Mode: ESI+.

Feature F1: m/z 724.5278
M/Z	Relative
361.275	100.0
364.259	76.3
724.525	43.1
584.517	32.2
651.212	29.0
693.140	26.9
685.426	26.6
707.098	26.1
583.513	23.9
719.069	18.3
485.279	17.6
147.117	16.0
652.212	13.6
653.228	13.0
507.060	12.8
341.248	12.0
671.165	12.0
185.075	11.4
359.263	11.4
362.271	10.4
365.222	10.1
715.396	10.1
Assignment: Probably PE O-36:5, C41H74NO7P, as [M+H]+. It comes off at 348 s.
Peak formulas, by exact mass: m/z 724.525 C41H75NO7P+ (precursor) | m/z 341.248 C23H33O2+ | m/z 147.117 C11H15+

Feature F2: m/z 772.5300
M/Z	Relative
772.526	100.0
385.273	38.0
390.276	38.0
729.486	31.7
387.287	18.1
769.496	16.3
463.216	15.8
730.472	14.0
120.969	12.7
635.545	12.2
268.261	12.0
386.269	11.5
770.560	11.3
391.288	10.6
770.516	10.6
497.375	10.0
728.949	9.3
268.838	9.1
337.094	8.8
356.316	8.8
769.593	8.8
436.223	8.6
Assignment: Probably PE O-38:6, C43H76NO7P, as [M+Na]+. Another ion of the same compound would help confirm this. It comes off at 360 s.
Peak formulas, by exact mass: m/z 772.526 C43H76NNaO7P+ (precursor) | m/z 730.472 C40H70NNaO7P+ | m/z 729.486 C41H71NaO7P+ | m/z 463.216 C23H37NaO6P+ | m/z 356.316 C21H42NO3+ | m/z 268.261 C17H34NO+ | m/z 120.969 C2H2O4P+

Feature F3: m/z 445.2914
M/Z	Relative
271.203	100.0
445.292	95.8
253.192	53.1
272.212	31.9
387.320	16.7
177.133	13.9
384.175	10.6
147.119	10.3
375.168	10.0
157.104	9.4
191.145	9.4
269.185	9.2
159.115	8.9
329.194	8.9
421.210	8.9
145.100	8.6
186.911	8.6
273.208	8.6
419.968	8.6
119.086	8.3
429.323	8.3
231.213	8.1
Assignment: Likely formula C27H40O5 ([M+H]+, ion C27H41O5+). Likely class: Steroids and steroid derivatives. A better scan would help confirm this. It comes off at 272 s.
Peak formulas, by exact mass: m/z 445.292 C27H41O5+ (precursor) | m/z 271.203 C19H27O+ | m/z 253.192 C19H25+ | m/z 159.115 C12H15+ | m/z 145.100 C11H13+ | m/z 119.086 C9H11+

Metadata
Source: Homo sapiens
Acquired on: maXis
Study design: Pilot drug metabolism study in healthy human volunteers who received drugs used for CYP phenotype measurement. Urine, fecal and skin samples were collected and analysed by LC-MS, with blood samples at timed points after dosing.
Study: DrugMetabolism
